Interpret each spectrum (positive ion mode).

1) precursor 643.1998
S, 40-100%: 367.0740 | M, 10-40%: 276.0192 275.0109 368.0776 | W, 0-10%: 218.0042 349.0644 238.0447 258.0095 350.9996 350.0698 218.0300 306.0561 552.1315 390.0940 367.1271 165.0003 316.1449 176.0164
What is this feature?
No confident match or formula. tR 2.8 min.

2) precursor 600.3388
S, 40-100%: 120.0810 [C8H10N+] 86.0970 [C5H12N+] | M, 10-40%: 233.1637 70.0658 [C4H8N+] | W, 0-10%: 303.3156 74.0969 [C4H12N+] 183.1485 209.0920 [C10H13N2O3+] 63.9551 96.9779 170.0795
What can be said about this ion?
Composition C31H46N5O7+; not identified further. A better scan would help confirm this. Estimated probability 0.95. tR 3.0 min.

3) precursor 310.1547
S, 40-100%: 196.0755 [C13H10NO+] 158.0965 [C11H12N+] 310.1530 [C18H20N3O2+ precursor] | M, 10-40%: 168.0808 [C12H10N+] 156.0808 [C11H10N+] 144.0806 [C10H10N+] 157.0887 [C11H11N+•] 70.0658 [C4H8N+] | W, 0-10%: 130.0654 [C9H8N+] 213.1024 [C13H13N2O+] 153.0659 [C7H9N2O2+] 125.0712 [C6H9N2O+] 259.0544 170.0962 [C12H12N+] 185.1075 [C12H13N2+] 219.1128 [C12H15N2O2+] 115.0870 78.9808 63.8977 137.0454 176.0053
What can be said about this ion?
[M+H]+ of C18H19N3O2; a weak lead is CC1c2[nH]c3ccccc3c2CC2C(=O)N3CCCC3C(=O)N21 or something close to it. Estimated probability 0.52. tR 3.0 min.
Possible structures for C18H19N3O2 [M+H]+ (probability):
CC1c2[nH]c3ccccc3c2CC2C(=O)N3CCCC3C(=O)N21, p=52%
C=CCN1CC(=O)N2C(Cc3c([nH]c4ccccc34)C2C)C1=O, p=6%
not listed, p=42%

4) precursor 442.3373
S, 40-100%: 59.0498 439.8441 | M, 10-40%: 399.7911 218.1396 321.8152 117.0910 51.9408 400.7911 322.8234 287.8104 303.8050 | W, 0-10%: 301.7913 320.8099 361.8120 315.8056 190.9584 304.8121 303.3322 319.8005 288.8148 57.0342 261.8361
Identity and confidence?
Tentative composition C21H48NO8+. A better scan would help confirm this. tR 3.1 min.

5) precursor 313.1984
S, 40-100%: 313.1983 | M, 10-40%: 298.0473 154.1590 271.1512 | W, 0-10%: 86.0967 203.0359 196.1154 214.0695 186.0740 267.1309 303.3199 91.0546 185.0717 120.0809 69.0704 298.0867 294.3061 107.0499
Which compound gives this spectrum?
Mass differences fit C3H6 to 271.1512. Low-mass fragments fit 154.1590 C10H20N+, 86.0967 C5H12N+. tR 3.3 min.

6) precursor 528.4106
S, 40-100%: 59.0498 [C3H7O+] | M, 10-40%: 218.2030 [C16H26+•] 117.0912 [C6H13O2+] 89.0601 [C4H9O2+] | W, 0-10%: 57.0341 [C3H5O+] 352.0007 175.1328 [C9H19O3+] 303.3075 396.0161 51.0369
Best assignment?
Likely formula C26H54O9 ([M+NH4]+, ion C26H58NO9+). Class: Organooxygen compounds. Estimated probability 0.90. tR 3.3 min.
Possible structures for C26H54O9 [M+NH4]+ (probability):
CCOC(C)COC(C)COC(C)COC(C)COC(C)COC(C)COC(C)COC(C)CO, p=35%
CCOCC(C)OCC(C)OCC(C)OCC(C)OCC(C)OCC(C)OCC(C)OCC(C)O, p=19%
not listed, p=46%

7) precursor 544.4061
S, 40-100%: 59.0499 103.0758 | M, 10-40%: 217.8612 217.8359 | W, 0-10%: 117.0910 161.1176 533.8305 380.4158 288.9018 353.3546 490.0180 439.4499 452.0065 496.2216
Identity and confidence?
Low-mass fragments fit 161.1176 C8H17O3+, 117.0910 C6H13O2+, 103.0758 C5H11O2+. tR 3.5 min.

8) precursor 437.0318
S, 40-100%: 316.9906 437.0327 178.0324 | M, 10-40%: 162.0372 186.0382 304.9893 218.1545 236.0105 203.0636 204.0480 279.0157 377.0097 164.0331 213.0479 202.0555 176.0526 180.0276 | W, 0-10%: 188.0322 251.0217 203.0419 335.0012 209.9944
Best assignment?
Mass differences fit C5H8O4 to 304.9893. tR 3.5 min.

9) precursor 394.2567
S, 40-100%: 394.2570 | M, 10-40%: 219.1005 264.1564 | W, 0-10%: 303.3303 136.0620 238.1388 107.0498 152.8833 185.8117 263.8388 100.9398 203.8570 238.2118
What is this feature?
Low-mass fragments fit 136.0620 C5H6N5+, 107.0498 C7H7O+. Possible markers: 136.0620 (protonated adenine). tR 3.5 min.

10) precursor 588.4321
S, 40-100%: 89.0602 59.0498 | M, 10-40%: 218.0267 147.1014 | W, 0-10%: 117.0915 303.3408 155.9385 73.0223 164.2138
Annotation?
Low-mass fragments fit 117.0915 C6H13O2+, 89.0602 C4H9O2+, 59.0498 C3H7O+. Possible markers: 89.0602 (polyethylene glycol unit). tR 3.5 min.

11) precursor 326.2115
S, 40-100%: 326.2113 [C21H28NO2+ precursor] | M, 10-40%: 178.1590 [C12H20N+] 227.0815 255.0765 103.0547 [C8H7+] 107.0495 [C7H7O+] | W, 0-10%: 131.0492 [C9H7O+] 213.0659 185.0714 121.0647 [C8H9O+] 280.1443 79.0547 [C6H7+] 217.2247 217.1991 206.1907 [C14H24N+] 303.3341 149.0602 105.0698 130.0650 235.1557 135.0915 181.0764
What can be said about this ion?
Tentative composition C21H28NO2+. Estimated probability 0.63. tR 3.6 min.

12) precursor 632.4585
S, 40-100%: 133.0860 [C6H13O3+] 89.0602 [C4H9O2+] 59.0499 [C3H7O+] | M, 10-40%: 219.0353 [C4H11O10+] 219.0598 | W, 0-10%: 117.0911 [C6H13O2+] 303.3301 450.0992 562.0098 116.8574 191.1280 [C9H19O4+] 339.2345 215.9465
Annotation?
Likely formula C30H62O12 ([M+NH4]+, ion C30H66NO12+). Class: Organooxygen compounds. Estimated probability 0.85. tR 3.6 min.
Possible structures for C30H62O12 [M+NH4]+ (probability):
CC(CO)OCC(C)OCC(C)OCC(C)OCC(C)OCC(C)OCC(C)OCC(C)OCCOCCOCCO (in silico), p=10%
not listed, p=90%

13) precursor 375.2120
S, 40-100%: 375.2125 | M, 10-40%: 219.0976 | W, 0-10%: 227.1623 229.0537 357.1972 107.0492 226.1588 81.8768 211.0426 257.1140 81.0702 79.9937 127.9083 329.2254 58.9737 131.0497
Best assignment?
Low-mass fragments fit 107.0492 C7H7O+, 81.0702 C6H9+. tR 3.6 min.

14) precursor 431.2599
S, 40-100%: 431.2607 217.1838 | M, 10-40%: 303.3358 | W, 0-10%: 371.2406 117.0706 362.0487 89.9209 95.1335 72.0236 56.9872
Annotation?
Mass differences fit C2H4O2 to 371.2406. Low-mass fragments fit 117.0706 C9H9+. tR 3.6 min.

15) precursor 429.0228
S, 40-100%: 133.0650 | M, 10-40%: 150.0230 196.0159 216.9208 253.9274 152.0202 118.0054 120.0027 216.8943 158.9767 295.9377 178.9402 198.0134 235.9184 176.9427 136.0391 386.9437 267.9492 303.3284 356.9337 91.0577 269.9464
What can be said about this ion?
No confident match or formula. tR 3.8 min.

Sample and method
Source given for the study: Staphylococcus
MS platform: Q Exactive HF
Preparation in this study: Butanol extraction of culture supernatant; LC-MS/MS on Q Exactive HF.
Title: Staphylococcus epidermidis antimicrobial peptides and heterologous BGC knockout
